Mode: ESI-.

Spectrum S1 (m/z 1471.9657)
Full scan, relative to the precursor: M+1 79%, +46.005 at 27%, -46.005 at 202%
152.995	325	CH7NaO5P-
279.233	999
280.237	254
354.207	157	C19H30O6-•
953.102	173
1202.806	181
1328.273	189
1350.886	185
1421.979	175
Assignment: Best ion formula, uncertain: C81H142NaO17P2-. This ion alone may not settle the call. Estimated probability 0.76. Retention 14.2 min.

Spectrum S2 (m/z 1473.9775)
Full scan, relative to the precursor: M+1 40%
142.944	359
152.995	691	CH7NaO5P-
218.259	717
279.233	999	C18H31O2-
501.220	445
Assignment: Best ion formula, uncertain: C81H144NaO17P2-. This ion alone may not settle the call. Estimated probability 0.72. Retention 14.4 min.

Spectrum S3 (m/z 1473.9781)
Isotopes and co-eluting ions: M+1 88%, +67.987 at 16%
152.995	452
279.232	999	C16H32NaO2-
280.235	215
281.248	361	C18H33O2-
292.677	127
302.236	403
415.225	187
639.747	145
705.210	133
710.080	197
1051.498	116	C51H82NaO17P2-
1081.759	140
Assignment: Best ion formula, uncertain: C81H144NaO17P2-. Class: Glycerophospholipids. This ion alone may not settle the call. Estimated probability 0.72. Retention 14.2 min.

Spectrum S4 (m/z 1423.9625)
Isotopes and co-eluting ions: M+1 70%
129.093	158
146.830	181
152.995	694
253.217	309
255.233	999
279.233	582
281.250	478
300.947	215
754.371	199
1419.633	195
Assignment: Best ion formula, uncertain: C79H141O17P2-. This scan alone may not settle the call. Retention 14.1 min.

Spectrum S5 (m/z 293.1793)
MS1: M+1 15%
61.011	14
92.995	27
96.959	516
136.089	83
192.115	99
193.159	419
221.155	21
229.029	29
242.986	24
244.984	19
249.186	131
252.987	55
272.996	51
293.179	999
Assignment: C14H29O4S-; most likely C14H30O4S as [M-H]-. No structure assigned. Retention 14.1 min.

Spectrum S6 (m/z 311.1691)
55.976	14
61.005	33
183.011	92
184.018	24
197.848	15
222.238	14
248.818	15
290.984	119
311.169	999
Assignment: C17H27O3S-; most likely C17H28O3S as [M-H]-. No structure assigned. Retention 14.4 min.

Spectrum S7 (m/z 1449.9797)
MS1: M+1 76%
124.872	67
152.995	371
170.926	57	CHO6P2-
255.233	113	C16H31O2-
279.233	999	C18H31O2-
280.237	228
281.249	243	C18H33O2-
406.358	81
415.225	180	C21H36O6P-
578.345	81
710.020	75
955.523	67
Assignment: C81H143O17P2-; most likely C81H144O17P2 as [M-H]-. No structure assigned. This scan alone may not settle the call. Estimated probability 0.72. Retention 14.3 min.

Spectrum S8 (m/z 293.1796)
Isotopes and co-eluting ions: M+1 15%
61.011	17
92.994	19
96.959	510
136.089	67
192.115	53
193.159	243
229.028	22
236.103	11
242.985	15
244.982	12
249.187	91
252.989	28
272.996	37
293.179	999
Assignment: C14H29O4S-; most likely C14H30O4S as [M-H]-. No structure assigned. Retention 14.5 min.

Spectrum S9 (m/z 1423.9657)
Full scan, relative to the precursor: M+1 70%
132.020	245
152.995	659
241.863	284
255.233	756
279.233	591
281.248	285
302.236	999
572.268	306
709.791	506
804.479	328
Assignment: Best ion formula, uncertain: C79H141O17P2-. Retention 14.3 min.

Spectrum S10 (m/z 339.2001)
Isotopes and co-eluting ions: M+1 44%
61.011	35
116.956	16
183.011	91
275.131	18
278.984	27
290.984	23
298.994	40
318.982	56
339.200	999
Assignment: C19H31O3S-; most likely C19H32O3S as [M-H]-. No structure assigned. Retention 14.4 min.

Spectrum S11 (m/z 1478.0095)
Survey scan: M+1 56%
152.995	507
279.233	999	C18H31O2-
280.234	207
281.248	414	C18H33O2-
302.235	342
307.265	202	C20H35O2-
1370.945	233	C79H136O14P2-•
Assignment: Tentatively the lipid CL 74:7 (C83H148O17P2, [M-H]-). This scan alone may not settle the call. Estimated probability 0.67. Retention 14.3 min.

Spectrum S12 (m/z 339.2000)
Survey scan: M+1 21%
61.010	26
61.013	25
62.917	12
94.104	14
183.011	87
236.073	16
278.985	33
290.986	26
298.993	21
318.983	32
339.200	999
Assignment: C19H31O3S-; most likely C19H32O3S as [M-H]-. No structure assigned. Retention 14.2 min.

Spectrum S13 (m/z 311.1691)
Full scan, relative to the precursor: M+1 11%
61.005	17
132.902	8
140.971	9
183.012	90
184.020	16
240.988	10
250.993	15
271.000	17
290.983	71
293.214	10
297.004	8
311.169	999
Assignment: C17H27O3S-; most likely C17H28O3S as [M-H]-. No structure assigned. Retention 14.0 min.

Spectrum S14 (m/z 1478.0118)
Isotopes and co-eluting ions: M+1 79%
152.995	363
279.233	999	C18H31O2-
281.249	309	C18H33O2-
283.265	98	C18H35O2-
306.908	78
307.266	85	C20H35O2-
415.226	155	C21H36O6P-
551.209	80
698.853	83
710.091	161
833.881	75
878.438	79
1066.259	76
1221.871	87
Assignment: Best ion formula, uncertain: C83H147O17P2-. Estimated probability 0.67. Retention 14.1 min.

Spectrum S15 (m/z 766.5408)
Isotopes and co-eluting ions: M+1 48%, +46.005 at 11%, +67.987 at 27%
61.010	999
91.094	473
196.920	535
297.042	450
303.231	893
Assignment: Best ion formula, uncertain: C43H77NO8P-. Some main peaks are unassigned, so the spectrum may be mixed. Retention 14.0 min.

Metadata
Species: Mus musculus
Mass spectrometer: Thermo Q Exactive HF-X Orbitrap
Study design: Mice carrying the p53 K316P mutation, which shifts p53 toward the cytoplasm, show higher liver lipid levels. Liver lipidomics compared four wild type and four K316P mutant mice to probe the mechanism.
Run details: genotype: wild type; method: reversed phase C18 lipidomics, positive/negative switching; material: liver; strain: C57BL/6J; extract: water/methanol/MTBE liquid-liquid partition
Dataset: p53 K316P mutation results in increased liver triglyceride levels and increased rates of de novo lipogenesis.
